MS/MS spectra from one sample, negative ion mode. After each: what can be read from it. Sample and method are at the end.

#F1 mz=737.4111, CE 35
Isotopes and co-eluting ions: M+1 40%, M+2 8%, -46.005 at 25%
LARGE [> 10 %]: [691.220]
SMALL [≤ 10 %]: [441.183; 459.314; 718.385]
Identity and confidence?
Best ion formula, uncertain: C39H61O13-. This ion alone may not settle the call. Much of the strong signal is not assigned to this ion. RT 96.2 min.

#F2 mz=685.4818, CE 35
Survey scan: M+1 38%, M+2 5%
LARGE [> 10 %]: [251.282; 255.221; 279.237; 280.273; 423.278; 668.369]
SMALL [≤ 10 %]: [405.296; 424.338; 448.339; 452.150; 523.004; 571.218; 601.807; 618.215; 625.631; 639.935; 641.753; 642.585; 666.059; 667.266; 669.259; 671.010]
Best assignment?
The ion is C38H70O8P-. A better scan would help confirm this. Much of the strong signal is not assigned to this ion. RT 98.3 min.

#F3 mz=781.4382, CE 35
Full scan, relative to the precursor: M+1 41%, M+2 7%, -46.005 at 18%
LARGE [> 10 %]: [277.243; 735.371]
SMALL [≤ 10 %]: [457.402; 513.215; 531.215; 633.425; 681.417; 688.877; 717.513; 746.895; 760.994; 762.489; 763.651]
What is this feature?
Best ion formula, uncertain: C41H65O14-. A better scan would help confirm this. Much of the strong signal is not assigned to this ion. RT 97.6 min.

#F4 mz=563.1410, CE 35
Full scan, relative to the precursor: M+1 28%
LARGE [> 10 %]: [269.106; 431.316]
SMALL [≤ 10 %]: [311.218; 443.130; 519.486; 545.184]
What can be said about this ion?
The ion is C26H27O14-. A better scan would help confirm this. Much of the strong signal is not assigned to this ion. RT 98.6 min.

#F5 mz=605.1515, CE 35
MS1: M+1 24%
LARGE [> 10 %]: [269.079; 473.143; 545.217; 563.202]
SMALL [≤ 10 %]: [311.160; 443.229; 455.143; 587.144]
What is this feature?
Best ion formula, uncertain: C28H29O15-. Much of the strong signal is not assigned to this ion. RT 97.2 min.

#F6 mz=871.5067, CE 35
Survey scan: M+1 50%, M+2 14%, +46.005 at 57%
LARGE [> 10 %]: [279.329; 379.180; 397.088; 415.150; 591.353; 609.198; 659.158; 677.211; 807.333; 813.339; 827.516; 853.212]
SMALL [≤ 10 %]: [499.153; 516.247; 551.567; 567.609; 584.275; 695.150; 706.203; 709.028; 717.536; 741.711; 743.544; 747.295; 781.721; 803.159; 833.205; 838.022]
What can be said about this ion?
Best ion formula, uncertain: C45H75O16-. A better scan would help confirm this. Much of the strong signal is not assigned to this ion. RT 96.4 min.

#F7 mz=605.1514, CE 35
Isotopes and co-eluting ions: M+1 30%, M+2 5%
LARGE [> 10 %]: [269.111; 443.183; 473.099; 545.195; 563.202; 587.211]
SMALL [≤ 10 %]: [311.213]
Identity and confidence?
Best ion formula, uncertain: C28H29O15-. A better scan would help confirm this. Much of the strong signal is not assigned to this ion. RT 98.5 min.

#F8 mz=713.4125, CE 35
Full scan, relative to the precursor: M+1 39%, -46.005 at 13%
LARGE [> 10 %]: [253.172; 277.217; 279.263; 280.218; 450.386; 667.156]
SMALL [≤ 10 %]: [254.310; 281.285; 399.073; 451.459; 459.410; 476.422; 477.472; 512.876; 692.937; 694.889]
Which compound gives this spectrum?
Best ion formula, uncertain: C37H61O13-. A better scan would help confirm this. Much of the strong signal is not assigned to this ion. RT 96.6 min.

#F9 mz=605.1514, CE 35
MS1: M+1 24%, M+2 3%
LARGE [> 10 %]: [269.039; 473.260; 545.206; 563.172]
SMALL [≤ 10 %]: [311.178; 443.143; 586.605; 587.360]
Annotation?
Best ion formula, uncertain: C28H29O15-. A better scan would help confirm this. Much of the strong signal is not assigned to this ion. RT 99.0 min.

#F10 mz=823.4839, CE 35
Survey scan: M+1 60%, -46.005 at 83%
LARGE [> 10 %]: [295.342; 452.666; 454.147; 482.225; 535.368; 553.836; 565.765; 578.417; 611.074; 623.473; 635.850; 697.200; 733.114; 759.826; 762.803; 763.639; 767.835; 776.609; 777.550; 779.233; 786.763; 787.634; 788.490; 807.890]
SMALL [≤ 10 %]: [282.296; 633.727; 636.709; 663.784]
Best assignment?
Best ion formula, uncertain: C44H71O14-. Much of the strong signal is not assigned to this ion. RT 96.8 min.

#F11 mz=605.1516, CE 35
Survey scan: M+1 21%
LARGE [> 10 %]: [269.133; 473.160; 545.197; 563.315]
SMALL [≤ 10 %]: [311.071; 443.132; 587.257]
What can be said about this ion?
Best ion formula, uncertain: C28H29O15-. A better scan would help confirm this. Much of the strong signal is not assigned to this ion. RT 96.6 min.

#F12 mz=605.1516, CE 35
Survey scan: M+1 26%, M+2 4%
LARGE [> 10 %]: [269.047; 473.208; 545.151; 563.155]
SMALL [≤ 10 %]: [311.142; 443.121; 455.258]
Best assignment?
Best ion formula, uncertain: C28H29O15-. RT 97.8 min.

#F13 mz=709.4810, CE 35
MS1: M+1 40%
LARGE [> 10 %]: [279.189; 280.296; 447.239; 539.363; 691.507]
SMALL [≤ 10 %]: [211.205; 277.285; 282.128; 429.429; 437.748; 448.338; 455.139; 511.007; 531.537; 533.438 [C37H57O2-]; 550.482; 563.280; 583.156; 606.330; 620.325; 621.737; 626.107; 649.437; 667.342; 668.298; 674.398; 692.801]
Annotation?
Best ion formula, uncertain: C40H70O8P-. Estimated probability 0.54. RT 98.2 min.

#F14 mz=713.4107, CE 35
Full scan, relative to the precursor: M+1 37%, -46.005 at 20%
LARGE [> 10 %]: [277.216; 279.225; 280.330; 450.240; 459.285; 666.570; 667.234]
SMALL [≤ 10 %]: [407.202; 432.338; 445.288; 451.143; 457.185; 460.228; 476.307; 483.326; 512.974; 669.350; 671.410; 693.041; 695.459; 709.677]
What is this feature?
Best ion formula, uncertain: C37H61O13-. A better scan would help confirm this. Much of the strong signal is not assigned to this ion. RT 96.1 min.

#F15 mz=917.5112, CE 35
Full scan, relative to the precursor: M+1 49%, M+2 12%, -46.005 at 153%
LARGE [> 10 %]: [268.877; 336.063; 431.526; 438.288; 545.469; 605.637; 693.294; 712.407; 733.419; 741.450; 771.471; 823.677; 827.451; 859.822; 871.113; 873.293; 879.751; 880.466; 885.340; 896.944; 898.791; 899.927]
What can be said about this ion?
Best ion formula, uncertain: C46H77O18-. A better scan would help confirm this. Much of the strong signal is not assigned to this ion. RT 96.5 min.

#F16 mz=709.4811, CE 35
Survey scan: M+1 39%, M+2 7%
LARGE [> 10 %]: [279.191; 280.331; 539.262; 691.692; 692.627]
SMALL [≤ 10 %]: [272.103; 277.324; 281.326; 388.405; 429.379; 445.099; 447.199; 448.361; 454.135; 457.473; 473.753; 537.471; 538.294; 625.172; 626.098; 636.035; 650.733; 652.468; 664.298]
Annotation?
Best ion formula, uncertain: C40H70O8P-. A better scan would help confirm this. RT 99.0 min.

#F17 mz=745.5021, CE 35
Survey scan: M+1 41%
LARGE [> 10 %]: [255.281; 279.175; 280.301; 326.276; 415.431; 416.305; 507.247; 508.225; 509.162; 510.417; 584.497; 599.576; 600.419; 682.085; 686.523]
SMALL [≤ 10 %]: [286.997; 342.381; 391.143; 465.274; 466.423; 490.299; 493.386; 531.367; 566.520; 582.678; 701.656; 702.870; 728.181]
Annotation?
Best ion formula, uncertain: C40H74O10P-. This ion alone may not settle the call. Much of the strong signal is not assigned to this ion. RT 98.8 min.

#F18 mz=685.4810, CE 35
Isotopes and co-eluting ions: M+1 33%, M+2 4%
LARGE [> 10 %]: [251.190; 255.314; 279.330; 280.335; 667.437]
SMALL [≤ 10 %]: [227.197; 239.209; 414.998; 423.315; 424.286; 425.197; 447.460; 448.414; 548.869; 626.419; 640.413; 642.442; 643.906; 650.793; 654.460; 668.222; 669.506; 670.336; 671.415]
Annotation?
Best ion formula, uncertain: C38H70O8P-. A better scan would help confirm this. Much of the strong signal is not assigned to this ion. RT 98.8 min.

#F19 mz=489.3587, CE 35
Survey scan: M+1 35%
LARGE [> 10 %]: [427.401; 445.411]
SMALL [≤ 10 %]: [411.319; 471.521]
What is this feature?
Best ion formula, uncertain: C30H49O5-. A better scan would help confirm this. Much of the strong signal is not assigned to this ion. RT 97.6 min.

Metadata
Listed for the study as a whole: Petroselinum crispum, blank sample
Mass spectrometer: LTQ-FT (Thermo Fisher Scientific)
Sample: tissue: shoot; treatment: greenhouse grown, 34S labeled; organism: Petroselinum crispum
Title: LC-MS analysis of parsley
